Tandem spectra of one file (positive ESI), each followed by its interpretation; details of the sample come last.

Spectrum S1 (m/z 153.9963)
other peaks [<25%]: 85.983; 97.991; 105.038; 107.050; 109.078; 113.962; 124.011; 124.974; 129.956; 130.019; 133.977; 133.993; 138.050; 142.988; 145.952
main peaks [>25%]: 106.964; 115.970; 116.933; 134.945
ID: Likely inorganic or metal-containing ion. tR 113 s.

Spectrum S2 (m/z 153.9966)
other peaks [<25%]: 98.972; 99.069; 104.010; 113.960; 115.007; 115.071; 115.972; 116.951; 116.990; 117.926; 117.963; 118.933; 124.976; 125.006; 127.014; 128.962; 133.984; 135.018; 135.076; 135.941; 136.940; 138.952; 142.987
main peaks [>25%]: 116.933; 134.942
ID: Likely inorganic or metal-containing ion. tR 120 s.

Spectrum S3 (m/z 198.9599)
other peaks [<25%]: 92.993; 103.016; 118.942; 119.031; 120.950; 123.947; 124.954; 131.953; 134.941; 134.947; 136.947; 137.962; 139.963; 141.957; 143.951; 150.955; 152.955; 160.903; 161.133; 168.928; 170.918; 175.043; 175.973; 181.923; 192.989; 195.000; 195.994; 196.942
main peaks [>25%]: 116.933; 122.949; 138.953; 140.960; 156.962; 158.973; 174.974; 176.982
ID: Likely inorganic or metal-containing ion. tR 113 s.

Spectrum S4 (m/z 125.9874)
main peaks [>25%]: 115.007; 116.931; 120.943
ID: Likely inorganic or metal-containing ion. This scan alone may not settle the call. tR 122 s.

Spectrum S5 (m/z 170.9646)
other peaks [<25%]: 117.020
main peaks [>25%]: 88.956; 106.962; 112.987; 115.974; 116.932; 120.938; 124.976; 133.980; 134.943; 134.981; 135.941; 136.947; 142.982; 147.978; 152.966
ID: Likely inorganic or metal-containing ion. tR 110 s.

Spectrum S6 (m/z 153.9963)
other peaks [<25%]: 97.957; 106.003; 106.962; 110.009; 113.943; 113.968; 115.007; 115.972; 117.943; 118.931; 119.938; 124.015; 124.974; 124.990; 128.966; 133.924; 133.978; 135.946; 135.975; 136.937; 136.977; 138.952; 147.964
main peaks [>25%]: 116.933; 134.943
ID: Likely inorganic or metal-containing ion. tR 117 s.

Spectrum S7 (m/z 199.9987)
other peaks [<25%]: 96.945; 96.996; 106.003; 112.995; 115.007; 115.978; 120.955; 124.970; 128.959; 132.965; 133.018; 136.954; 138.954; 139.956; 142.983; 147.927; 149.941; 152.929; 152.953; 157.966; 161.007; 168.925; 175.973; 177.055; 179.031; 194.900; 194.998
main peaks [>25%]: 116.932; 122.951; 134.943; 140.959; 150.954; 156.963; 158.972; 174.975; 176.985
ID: Likely inorganic or metal-containing ion. tR 115 s.

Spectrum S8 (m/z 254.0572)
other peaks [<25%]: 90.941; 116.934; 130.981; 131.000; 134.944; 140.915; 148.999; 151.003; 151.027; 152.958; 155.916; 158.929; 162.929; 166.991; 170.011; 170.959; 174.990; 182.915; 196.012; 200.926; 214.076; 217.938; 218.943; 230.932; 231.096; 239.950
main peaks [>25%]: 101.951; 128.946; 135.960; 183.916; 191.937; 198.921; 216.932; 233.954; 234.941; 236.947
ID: Likely inorganic or metal-containing ion. tR 114 s.

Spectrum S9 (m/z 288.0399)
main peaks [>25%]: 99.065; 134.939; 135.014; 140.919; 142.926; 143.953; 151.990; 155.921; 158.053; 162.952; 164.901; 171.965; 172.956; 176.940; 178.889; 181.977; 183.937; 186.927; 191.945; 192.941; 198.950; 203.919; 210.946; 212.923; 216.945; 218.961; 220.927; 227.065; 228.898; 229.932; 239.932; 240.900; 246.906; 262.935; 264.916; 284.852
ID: Likely inorganic or metal-containing ion. tR 112 s.

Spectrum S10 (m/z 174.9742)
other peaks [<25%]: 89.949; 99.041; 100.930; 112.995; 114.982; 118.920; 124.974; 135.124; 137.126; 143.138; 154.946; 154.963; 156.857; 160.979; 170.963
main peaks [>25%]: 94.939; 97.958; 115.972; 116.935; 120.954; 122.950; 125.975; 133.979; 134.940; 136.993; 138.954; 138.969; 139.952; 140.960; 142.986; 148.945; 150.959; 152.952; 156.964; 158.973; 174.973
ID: Likely inorganic or metal-containing ion. tR 121 s.

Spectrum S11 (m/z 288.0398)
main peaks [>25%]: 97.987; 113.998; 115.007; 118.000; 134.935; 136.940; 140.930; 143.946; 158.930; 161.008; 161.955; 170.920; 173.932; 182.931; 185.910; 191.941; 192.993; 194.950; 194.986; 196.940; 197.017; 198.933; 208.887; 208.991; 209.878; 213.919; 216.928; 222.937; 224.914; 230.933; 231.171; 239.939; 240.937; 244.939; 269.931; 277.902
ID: Likely inorganic or metal-containing ion. tR 113 s.

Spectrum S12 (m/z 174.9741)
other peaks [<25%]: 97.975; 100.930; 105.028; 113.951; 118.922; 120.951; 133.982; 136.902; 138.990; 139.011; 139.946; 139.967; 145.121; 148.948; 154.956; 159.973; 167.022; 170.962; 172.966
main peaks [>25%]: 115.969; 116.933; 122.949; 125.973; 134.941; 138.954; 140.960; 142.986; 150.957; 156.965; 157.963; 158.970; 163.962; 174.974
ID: Likely inorganic or metal-containing ion. tR 122 s.

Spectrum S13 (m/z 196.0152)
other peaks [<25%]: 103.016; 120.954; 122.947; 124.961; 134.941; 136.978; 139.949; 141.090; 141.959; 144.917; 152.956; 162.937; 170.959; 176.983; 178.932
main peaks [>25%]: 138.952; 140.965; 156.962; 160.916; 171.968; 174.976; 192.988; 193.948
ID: Likely inorganic or metal-containing ion. tR 121 s.

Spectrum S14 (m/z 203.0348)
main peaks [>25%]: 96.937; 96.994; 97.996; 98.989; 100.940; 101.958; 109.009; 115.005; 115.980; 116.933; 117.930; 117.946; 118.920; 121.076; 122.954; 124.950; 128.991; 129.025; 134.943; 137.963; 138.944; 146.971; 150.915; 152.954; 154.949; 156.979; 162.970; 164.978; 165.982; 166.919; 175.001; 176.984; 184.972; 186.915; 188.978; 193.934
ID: Likely inorganic or metal-containing ion. tR 110 s.

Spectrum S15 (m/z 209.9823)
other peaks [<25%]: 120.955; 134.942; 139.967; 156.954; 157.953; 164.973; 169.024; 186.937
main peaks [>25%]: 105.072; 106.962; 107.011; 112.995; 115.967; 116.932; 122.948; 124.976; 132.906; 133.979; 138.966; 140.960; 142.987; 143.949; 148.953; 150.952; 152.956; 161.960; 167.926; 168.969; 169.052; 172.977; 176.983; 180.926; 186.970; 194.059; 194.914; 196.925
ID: Likely inorganic or metal-containing ion. tR 113 s.

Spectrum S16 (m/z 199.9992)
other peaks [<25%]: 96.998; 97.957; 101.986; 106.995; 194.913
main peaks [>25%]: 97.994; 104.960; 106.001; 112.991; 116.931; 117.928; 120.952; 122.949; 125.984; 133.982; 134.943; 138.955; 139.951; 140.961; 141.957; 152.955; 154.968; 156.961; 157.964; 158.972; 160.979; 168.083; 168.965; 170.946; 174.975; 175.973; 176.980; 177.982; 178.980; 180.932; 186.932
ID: Likely inorganic or metal-containing ion. tR 118 s.

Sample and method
Source: Homo sapiens
MS platform: maXis
Preparation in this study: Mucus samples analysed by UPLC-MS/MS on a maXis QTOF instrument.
Material: sinus mucus
Dataset: CF sinusitis samples
